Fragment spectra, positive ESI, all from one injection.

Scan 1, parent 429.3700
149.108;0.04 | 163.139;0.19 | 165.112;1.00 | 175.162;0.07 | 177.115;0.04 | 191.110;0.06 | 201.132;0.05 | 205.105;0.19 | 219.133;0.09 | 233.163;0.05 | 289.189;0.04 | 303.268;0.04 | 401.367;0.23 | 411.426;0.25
Ion formula probably C29H49O2+. This scan alone may not settle the call. Much of the strong signal is not assigned to this ion. Elutes at 19.1 min.

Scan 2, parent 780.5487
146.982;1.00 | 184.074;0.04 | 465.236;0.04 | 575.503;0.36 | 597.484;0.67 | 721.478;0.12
C42H80NNaO8P+; most likely C42H80NO8P as [M+Na]+. No structure assigned. Elutes at 19.1 min.
Peaks:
- 146.982 C2H5NaO4P+
- 465.236 C23H39NaO6P+
- 721.478 C39H71NaO8P+

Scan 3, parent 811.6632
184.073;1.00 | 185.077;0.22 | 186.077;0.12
Tentatively the lipid SM 42:3;O2 (C47H91N2O6P, [M+H]+). Elutes at 19.4 min.
Peaks:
- 184.073 C5H15NO4P+

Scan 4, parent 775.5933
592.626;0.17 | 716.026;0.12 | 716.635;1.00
Ion formula probably C42H84N2O8P+. This scan alone may not settle the call. Much of the strong signal is not assigned to this ion. Elutes at 19.4 min.

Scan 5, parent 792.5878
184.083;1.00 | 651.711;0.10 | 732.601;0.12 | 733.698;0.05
Ion formula probably C46H83NO7P+. Elutes at 19.6 min.

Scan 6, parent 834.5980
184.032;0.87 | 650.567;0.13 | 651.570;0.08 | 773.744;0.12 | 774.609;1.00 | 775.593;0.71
The ion is C48H85NO8P+. This scan alone may not settle the call. Elutes at 20.0 min.

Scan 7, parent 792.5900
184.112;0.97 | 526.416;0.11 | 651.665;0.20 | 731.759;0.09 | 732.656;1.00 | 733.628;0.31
Ion formula probably C46H83NO7P+. This scan alone may not settle the call. Elutes at 20.2 min.

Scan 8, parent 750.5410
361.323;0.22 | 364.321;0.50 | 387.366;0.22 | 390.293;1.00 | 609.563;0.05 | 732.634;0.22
The ion is C43H77NO7P+. Likely class: Glycerophospholipids. This scan alone may not settle the call. Elutes at 20.4 min.
Peaks:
- 364.321 C23H42NO2+

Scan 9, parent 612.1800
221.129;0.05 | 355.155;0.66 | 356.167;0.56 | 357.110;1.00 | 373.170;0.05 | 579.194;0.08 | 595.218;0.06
Reads as siloxane background ion. This scan alone may not settle the call. Elutes at 20.5 min.

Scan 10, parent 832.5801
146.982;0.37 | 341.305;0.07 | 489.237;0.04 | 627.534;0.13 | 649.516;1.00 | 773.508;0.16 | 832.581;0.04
Tentatively the lipid PC 38:4 (C46H84NO8P, [M+Na]+). Elutes at 20.7 min.
Peaks:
- 146.982 C2H5NaO4P+
- 341.305 C21H41O3+
- 489.237 C25H39NaO6P+
- 627.534 C41H71O4+
- 773.508 C43H75NaO8P+
- 832.581 C46H84NNaO8P+ precursor

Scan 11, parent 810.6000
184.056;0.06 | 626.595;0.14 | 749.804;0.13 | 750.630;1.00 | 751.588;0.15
Ion formula probably C46H85NO8P+. This scan alone may not settle the call. Elutes at 21.0 min.

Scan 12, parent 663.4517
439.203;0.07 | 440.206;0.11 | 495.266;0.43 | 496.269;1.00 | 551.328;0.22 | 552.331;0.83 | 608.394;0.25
Likely Tris(2,4-di-tert-butylphenyl)phosphate, CC(C)(C)c1ccc(OP(=O)(Oc2ccc(C(C)(C)C)cc2C(C)(C)C)Oc2ccc(C(C)(C)C)cc2C(C)(C)C)c(C(C)(C)C)c1 (C42H63O4P, [M+H]+). Elutes at 21.2 min.

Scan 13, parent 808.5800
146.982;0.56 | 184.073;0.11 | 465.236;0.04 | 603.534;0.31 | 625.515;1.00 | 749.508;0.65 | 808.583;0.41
Ion formula probably C44H84NNaO8P+. Elutes at 21.2 min.
Peaks:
- 146.982 C2H5NaO4P+
- 465.236 C23H39NaO6P+
- 749.508 C41H75NaO8P+
- 808.583 C44H84NNaO8P+ precursor

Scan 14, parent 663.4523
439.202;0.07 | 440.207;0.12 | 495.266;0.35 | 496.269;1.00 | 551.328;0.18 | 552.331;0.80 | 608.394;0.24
Likely Tris(2,4-di-tert-butylphenyl)phosphate, CC(C)(C)c1ccc(OP(=O)(Oc2ccc(C(C)(C)C)cc2C(C)(C)C)Oc2ccc(C(C)(C)C)cc2C(C)(C)C)c(C(C)(C)C)c1 (C42H63O4P, [M+H]+). Elutes at 21.3 min.

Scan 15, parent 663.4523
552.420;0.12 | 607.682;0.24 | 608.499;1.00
The ion is C42H64O4P+. This scan alone may not settle the call. Much of the strong signal is not assigned to this ion. Elutes at 21.3 min.

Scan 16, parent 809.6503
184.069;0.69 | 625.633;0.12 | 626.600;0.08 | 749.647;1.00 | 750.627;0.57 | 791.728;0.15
Tentatively the lipid SM 42:4;O2 (C47H89N2O6P, [M+H]+). Elutes at 21.3 min.
Peaks:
- 749.647 C46H88NO4P+•
- 750.627 C46H87O5P+•

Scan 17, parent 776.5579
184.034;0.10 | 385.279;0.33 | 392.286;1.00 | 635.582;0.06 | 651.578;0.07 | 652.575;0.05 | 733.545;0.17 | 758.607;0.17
Ion formula probably C45H79NO7P+. This scan alone may not settle the call. Elutes at 21.7 min.

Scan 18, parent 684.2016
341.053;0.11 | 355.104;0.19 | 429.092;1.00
Reads as siloxane background ion. This scan alone may not settle the call. Elutes at 21.7 min.

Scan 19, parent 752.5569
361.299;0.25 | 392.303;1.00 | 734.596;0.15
Ion formula probably C43H79NO7P+. Elutes at 21.9 min.

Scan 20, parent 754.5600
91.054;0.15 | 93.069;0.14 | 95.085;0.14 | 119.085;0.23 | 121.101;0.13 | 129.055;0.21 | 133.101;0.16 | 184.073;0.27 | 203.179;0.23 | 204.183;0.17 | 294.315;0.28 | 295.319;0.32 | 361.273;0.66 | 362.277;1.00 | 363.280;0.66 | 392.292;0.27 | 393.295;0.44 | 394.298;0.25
Fragments with one fitting formula: 133.101 C10H13+, 129.055 C6H9O3+, 121.101 C9H13+, 119.085 C9H11+, 95.085 C7H11+, 93.069 C7H9+, 91.054 C7H7+. Elutes at 21.9 min.

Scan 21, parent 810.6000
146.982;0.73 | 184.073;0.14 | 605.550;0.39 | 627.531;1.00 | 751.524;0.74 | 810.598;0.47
Ion formula probably C44H86NNaO8P+. This scan alone may not settle the call. Elutes at 22.2 min.
Peaks:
- 146.982 C2H5NaO4P+
- 605.550 C39H73O4+
- 751.524 C41H77NaO8P+
- 810.598 C44H86NNaO8P+ precursor

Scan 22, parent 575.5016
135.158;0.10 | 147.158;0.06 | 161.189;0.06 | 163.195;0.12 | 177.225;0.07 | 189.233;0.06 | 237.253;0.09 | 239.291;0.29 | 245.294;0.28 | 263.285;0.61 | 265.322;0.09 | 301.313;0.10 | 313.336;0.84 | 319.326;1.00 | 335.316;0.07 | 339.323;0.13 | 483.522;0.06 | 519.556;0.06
The ion is C37H67O4+. This scan alone may not settle the call. Elutes at 22.4 min.

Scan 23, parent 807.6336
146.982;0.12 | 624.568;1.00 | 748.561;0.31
Tentatively the lipid SM 40:2;O2 (C45H89N2O6P, [M+Na]+). Elutes at 22.4 min.
Peaks:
- 146.982 C2H5NaO4P+
- 748.561 C42H80NNaO6P+

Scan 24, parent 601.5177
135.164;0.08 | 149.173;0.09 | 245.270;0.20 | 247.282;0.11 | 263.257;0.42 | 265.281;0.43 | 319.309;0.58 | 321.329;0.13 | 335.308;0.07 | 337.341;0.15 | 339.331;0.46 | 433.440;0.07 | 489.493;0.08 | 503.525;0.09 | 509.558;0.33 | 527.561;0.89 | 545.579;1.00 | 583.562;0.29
Ion formula probably C39H69O4+. This scan alone may not settle the call. Elutes at 22.5 min.

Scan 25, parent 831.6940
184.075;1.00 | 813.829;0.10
C47H96N2O7P+; most likely C47H95N2O7P as [M+H]+. No structure assigned. Elutes at 22.6 min.
Peaks:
- 184.075 C12H10NO+

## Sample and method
MS platform: LTQ Velos ETD
Run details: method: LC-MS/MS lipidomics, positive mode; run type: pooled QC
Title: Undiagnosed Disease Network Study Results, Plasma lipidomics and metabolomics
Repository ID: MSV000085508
